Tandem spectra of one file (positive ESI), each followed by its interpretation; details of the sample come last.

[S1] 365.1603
strong (>30%): 365.1582 [precursor] 347.1867 347.1487 [C19H23O6+ (H2O lost)] 301.1797 95.0858 [C7H11+] 81.0703 [C6H9+] 159.1176 [C12H15+] 109.1014 [C8H13+] 301.1437 [C18H21O4+ (CH2O2 + H2O lost)] 329.1752 157.1017 [C12H13+] 119.0861 [C9H11+] 109.0650 [C7H9O+] 149.0964 [C10H13O+] 255.1389 [C17H19O2+] 171.1171 [C13H15+] 287.1283 [C17H19O4+ (C2H6O3 lost)] 107.0857 [C8H11+] 199.1114 [C14H15O+] 259.1333 [C16H19O3+] 123.0807 [C8H11O+] 161.0968 [C11H13O+] 319.1544 [C18H23O5+ (CH2O2 lost)]
medium (5-30%): 241.1223 [C16H17O2+] 175.1120 [C12H15O+] 213.1274 [C15H17O+] 93.0701 [C7H9+] 273.1491 [C17H21O3+ (C2H4O4 lost)] 203.1071 [C13H15O2+] 145.1017 [C11H13+] 147.0806 [C10H11O+] 159.0809 [C11H11O+] 269.1184 [C17H17O3+ (C2H8O4 lost)] 121.1012 [C9H13+] 287.1641 [C18H23O3+ (CH2O4 lost)] 173.0963 [C12H13O+]
ID: Ion formula probably C19H25O7+. (p = 0.81). Observed at 6.8 min.

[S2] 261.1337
strong (>30%): 89.0599 [C4H9O2+] 133.1014 [C10H13+] 133.0863 [C6H13O3+] 201.1274 99.0442 [C5H7O2+] 155.1068 [C9H15O2+] 215.1432 145.1013 [C11H13+] 201.0904 151.1120 [C10H15O+] 105.0700 [C8H9+] 119.0858 [C9H11+] 243.1382 215.1073 211.1335 187.1482 165.1275 [C11H17O+ (CH4O5 lost)] 187.1122 131.0856 [C10H11+] 159.1174 147.1173 [C11H15+]
medium (5-30%): 173.1331 173.0964 159.0805 [C11H11O+] 109.1015 [C8H13+] 219.1386 127.0394 [C6H7O3+] 81.0702 [C6H9+] 95.0856 [C7H11+] 157.1019 203.1068 81.0338 [C5H5O+] 216.1396 175.1124 187.0752 107.0857 [C8H11+]
ID: Likely formula C12H20O6 ([M+H]+, ion C12H21O6+). This scan alone may not settle the call. (p = 0.85). Observed at 6.8 min.

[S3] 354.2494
strong (>30%): 117.0548 [C5H9O3+] 155.1069 [C9H15O2+] 305.1959 [C15H29O6+ (CH7NO lost)] 127.0755 [C7H11O2+] 111.0806 [C7H11O+] 89.0599 [C4H9O2+] 337.1284 233.1175 143.1069 [C8H15O2+] 115.0755 [C6H11O2+] 277.1073 319.1542 83.0857 [C6H11+] 337.1650
medium (5-30%): 323.1130 309.1331 99.0442 [C5H7O2+] 133.0861 [C6H13O3+] 291.1593 273.1486 177.1126 [C8H17O4+] 129.0911 [C7H13O2+] 187.1119 [C13H15O+] 265.1436 195.1226 [C8H19O5+] 175.1119 [C12H15O+] 301.1438 231.1018 203.1069 215.1075 159.1172 [C12H15+] 173.0964 [C12H13O+] 245.1546 150.0914 [C9H12NO+] 259.1331 205.1232
ID: Likely formula C16H32O7 ([M+NH4]+, ion C16H36NO7+). This scan alone may not settle the call. (p = 0.93). Observed at 6.6 min.

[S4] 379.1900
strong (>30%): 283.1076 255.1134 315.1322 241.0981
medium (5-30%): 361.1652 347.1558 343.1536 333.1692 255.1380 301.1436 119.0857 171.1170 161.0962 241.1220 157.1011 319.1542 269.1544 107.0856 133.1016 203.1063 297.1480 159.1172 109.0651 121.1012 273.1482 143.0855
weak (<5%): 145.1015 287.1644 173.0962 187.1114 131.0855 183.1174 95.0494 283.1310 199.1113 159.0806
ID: Low-mass fragments fit 171.1170 C13H15+, 159.1172 C12H15+, 157.1011 C12H13+, 143.0855 C11H11+, 133.1016 C10H13+, 121.1012 C9H13+, 119.0857 C9H11+, 109.0651 C7H9O+, 107.0856 C8H11+. Observed at 6.4 min.

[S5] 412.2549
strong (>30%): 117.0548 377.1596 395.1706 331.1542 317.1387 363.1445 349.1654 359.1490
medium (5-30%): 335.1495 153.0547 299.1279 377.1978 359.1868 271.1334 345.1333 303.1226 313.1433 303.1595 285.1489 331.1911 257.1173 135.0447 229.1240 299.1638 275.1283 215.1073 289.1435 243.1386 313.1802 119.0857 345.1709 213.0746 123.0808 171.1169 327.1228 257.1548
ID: The ion is C18H38NO9+. This scan alone may not settle the call. Much of the strong signal is not assigned to this ion. Observed at 6.5 min.

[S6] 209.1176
strong (>30%): 135.0806 [C9H11O+ (C3H6O2 lost)] 109.1014 [C8H13+]
medium (5-30%): 209.1172 [precursor] 107.0493 [C7H7O+] 149.0964 [C10H13O+ (C2H4O2 lost)] 107.0857 [C8H11+] 121.1014 [C9H13+ (C3H4O3 lost)] 149.0236 93.0700 [C7H9+] 191.1432 133.1014 [C10H13+ (C2H4O3 lost)] 151.1120 [C10H15O+ (C2H2O2 lost)] 149.1327 99.0442 [C5H7O2+]
weak (<5%): 191.1071 [C12H15O2+ (H2O lost)] 163.1121 [C11H15O+ (CH2O2 lost)] 173.1326 81.0702 [C6H9+] 99.0805 153.0911 131.0858 95.0492 109.0649 105.0699 135.1165 83.0494 85.0650 149.0600
ID: The ion is C12H17O3+. This scan alone may not settle the call. (p = 0.97). Observed at 6.7 min.

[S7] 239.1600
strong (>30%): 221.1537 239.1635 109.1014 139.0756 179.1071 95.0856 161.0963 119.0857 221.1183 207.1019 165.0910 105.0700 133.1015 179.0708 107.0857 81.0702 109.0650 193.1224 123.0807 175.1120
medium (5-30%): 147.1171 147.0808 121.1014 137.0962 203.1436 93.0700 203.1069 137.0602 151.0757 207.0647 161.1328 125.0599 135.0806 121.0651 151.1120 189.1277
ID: No annotation. Observed at 6.4 min.

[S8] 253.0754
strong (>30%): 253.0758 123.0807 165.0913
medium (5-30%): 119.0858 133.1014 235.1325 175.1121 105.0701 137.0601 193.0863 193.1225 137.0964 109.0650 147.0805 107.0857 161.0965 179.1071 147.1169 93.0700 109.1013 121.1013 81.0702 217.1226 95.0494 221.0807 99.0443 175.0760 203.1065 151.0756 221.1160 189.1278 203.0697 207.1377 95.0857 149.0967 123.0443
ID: Ion formula probably C14H15NaOP+. This ion alone may not settle the call. Observed at 6.7 min.

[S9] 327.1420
strong (>30%): 327.1413 [precursor] 227.0894 [C9H16NaO5+]
medium (5-30%): 101.0599 [C5H9O2+] 267.1208 [C12H20NaO5+ (C2H4O2 lost)]
weak (<5%): 253.1419 [C12H22NaO4+ (C2H2O3 lost)] 203.1066 [C13H15O2+] 274.1516 119.0856 109.0650 107.0857 81.0701
ID: Ion formula probably C14H24NaO7+. This ion alone may not settle the call. (p = 0.73). Observed at 6.5 min.

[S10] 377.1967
strong (>30%): 209.1174 [C12H17O3+] 135.0806 [C9H11O+] 120.1021
medium (5-30%): 291.1954 [C18H27O3+ (C3H2O3 lost)] 102.0915 377.1978 [precursor] 109.0650 [C7H9O+] 121.1067 123.0805 [C8H11O+] 88.0758 95.0856 [C7H11+] 107.0493 [C7H7O+] 109.1014 [C8H13+] 359.1873 95.0492 [C6H7O+] 81.0702 [C6H9+] 359.1493 107.0857 [C8H11+] 149.0964 [C10H13O+] 161.0966 [C11H13O+] 331.1541 [C19H23O5+ (C2H6O lost)] 93.0701 [C7H9+] 273.1857 [C18H25O2+] 133.1008 [C10H13+] 159.1173 [C12H15+] 333.2828 103.0948 305.2115 [C19H29O3+ (C2O3 lost)] 183.1172 [C14H15+] 199.1123 [C14H15O+] 131.0857 [C10H11+] 171.1170 [C13H15+] 157.1018 [C12H13+] 105.0703 [C8H9+] 211.1132 187.1121 [C13H15O+]
ID: Likely formula C21H28O6 ([M+H]+, ion C21H29O6+). (p = 0.83). Observed at 6.7 min.

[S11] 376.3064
strong (>30%): 376.3075 [precursor]
medium (5-30%): 120.1020 [C5H14NO2+] 81.0702 [C6H9+] 359.1461 344.1539 90.0553 [C3H8NO2+] 309.1365 95.0856 [C7H11+] 327.1453 109.0651 [C7H9O+] 249.1132 102.0916 [C5H12NO+] 119.0861 [C9H11+] 135.0810 [C9H11O+] 109.1017 [C8H13+] 161.0970 [C11H13O+]
weak (<5%): 121.0652 [C8H9O+] 113.0601 [C6H9O2+] 133.1015 [C10H13+] 165.0918 [C10H13O2+] 312.1665 121.1018 [C9H13+] 165.0558 107.0858 [C8H11+] 162.0922 [C10H12NO+] 123.0811 [C8H11O+] 358.1698 189.0918 99.0444 [C5H7O2+] 281.1396 83.0495 [C5H7O+] 88.0761 [C4H10NO+] 316.1205 137.0970 [C9H13O+] 111.0444 [C6H7O2+] 330.1764
ID: Ion formula probably C20H42NO5+. This scan alone may not settle the call. (p = 0.80). Observed at 6.6 min.

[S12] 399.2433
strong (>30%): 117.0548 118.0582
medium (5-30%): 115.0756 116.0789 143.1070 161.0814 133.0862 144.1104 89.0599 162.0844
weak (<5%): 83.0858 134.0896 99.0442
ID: Low-mass fragments fit 161.0814 C7H13O4+, 143.1070 C8H15O2+, 133.0862 C6H13O3+, 117.0548 C5H9O3+, 115.0756 C6H11O2+, 89.0599 C4H9O2+. Observed at 6.7 min.

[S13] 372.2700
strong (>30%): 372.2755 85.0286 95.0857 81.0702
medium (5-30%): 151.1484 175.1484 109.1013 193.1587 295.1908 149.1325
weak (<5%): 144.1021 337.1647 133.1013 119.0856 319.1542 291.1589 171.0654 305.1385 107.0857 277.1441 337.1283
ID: Low-mass fragments fit 151.1484 C11H19+, 149.1325 C11H17+, 144.1021 C7H14NO2+, 109.1013 C8H13+, 95.0857 C7H11+, 85.0286 C4H5O2+, 81.0702 C6H9+. Observed at 6.4 min.

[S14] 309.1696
strong (>30%): 193.1225 [C12H17O2+] 175.1119 [C12H15O+] 273.1486 [C17H21O3+ (2 H2O lost)] 151.0755 [C9H11O2+] 145.1013 [C11H13+] 309.1700 [precursor] 291.1588 [C17H23O4+ (H2O lost)] 245.1538 [C16H21O2+ (CH2O2 + H2O lost)] 231.1021 [C14H15O3+ (C3H10O2 lost)] 217.0864 227.1434 [C16H19O+ (CH6O4 lost)]
medium (5-30%): 185.1326 [C14H17+] 249.1120 [C14H17O4+ (C3H8O lost)] 255.1381 [C17H19O2+ (3 H2O lost)] 159.1170 [C12H15+] 157.1013 [C12H13+] 133.1012 [C10H13+] 119.0856 [C9H11+] 191.1070 [C12H15O2+] 189.0913 [C12H13O2+] 105.0700 [C8H9+] 187.1120 [C13H15O+] 173.0963 [C12H13O+] 291.1949 199.1485 [C15H19+] 143.0856 [C11H11+] 101.0598 [C5H9O2+] 131.0857 [C10H11+] 161.0961 [C11H13O+] 171.1169 [C13H15+] 177.0911 [C11H13O2+] 231.1375 [C15H19O2+ (C2H6O3 lost)] 147.1170 [C11H15+] 203.1067 [C13H15O2+] 235.0964 [C13H15O4+ (C4H10O lost)] 107.0855 [C8H11+]
ID: Likely formula C17H24O5 ([M+H]+, ion C17H25O5+). (p = 0.76). Observed at 6.4 min.

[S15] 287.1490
strong (>30%): 101.0599 [C5H9O2+]
medium (5-30%): 287.1486 [precursor] 111.0443 [C6H7O2+] 129.0549 [C6H9O3+] 169.0863 [C9H13O3+] 83.0494 [C5H7O+]
weak (<5%): 95.0857
ID: Likely formula C14H22O6 ([M+H]+, ion C14H23O6+). (p = 0.71). Observed at 6.5 min.

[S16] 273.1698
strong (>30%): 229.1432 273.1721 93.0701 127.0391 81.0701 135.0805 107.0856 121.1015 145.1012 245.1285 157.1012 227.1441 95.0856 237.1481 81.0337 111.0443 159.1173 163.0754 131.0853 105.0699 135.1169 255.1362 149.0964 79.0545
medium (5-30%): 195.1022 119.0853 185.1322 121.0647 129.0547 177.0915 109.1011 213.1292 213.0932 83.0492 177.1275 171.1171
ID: Precursor loses 2 H2O to 237.1481. Low-mass fragments fit 135.1169 C10H15+, 129.0547 C6H9O3+, 127.0391 C6H7O3+, 121.1015 C9H13+, 111.0443 C6H7O2+, 109.1011 C8H13+, 107.0856 C8H11+, 95.0856 C7H11+, 93.0701 C7H9+, 83.0492 C5H7O+, 81.0701 C6H9+, 81.0337 C5H5O+, 79.0545 C6H7+. Observed at 6.4 min.

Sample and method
Source given for the study: environmental samples
Instrument: Q Exactive
Sample: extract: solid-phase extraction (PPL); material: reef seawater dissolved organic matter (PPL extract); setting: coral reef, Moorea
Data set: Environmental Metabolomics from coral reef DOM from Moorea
